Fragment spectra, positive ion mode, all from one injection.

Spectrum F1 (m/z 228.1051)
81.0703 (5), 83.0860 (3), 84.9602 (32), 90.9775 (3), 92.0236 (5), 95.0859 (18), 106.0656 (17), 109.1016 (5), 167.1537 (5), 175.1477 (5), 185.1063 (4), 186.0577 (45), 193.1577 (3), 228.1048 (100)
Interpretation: Losses from the precursor: C3H6 to 186.0577. Small ions: 109.1016 C8H13+, 106.0656 C7H8N+, 95.0859 C7H11+, 83.0860 C6H11+, 81.0703 C6H9+. Retention time: 1454 s.

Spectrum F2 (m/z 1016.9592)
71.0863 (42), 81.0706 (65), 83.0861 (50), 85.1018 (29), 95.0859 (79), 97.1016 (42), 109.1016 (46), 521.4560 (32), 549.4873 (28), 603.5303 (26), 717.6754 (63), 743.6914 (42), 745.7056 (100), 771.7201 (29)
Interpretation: Ion formula C65H126NO6+; adduct and structure open. Retention time: 1216 s.
Peak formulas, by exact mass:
  71.0863 = C5H11+
  81.0706 = C6H9+
  83.0861 = C6H11+
  85.1018 = C6H13+
  95.0859 = C7H11+
  97.1016 = C7H13+
  109.1016 = C8H13+
  717.6754 = C47H89O4+
  743.6914 = C49H91O4+

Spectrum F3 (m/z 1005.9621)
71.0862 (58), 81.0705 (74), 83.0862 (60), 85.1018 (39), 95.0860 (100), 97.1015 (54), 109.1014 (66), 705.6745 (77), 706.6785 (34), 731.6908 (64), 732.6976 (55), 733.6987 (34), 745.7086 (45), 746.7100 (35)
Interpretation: Ion formula probably C64H126NO6+. What was isolated is the M+1 isotope of that ion. Retention time: 1221 s.

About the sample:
Organism: Homo sapiens
Instrument: Q-Exactive MS
Study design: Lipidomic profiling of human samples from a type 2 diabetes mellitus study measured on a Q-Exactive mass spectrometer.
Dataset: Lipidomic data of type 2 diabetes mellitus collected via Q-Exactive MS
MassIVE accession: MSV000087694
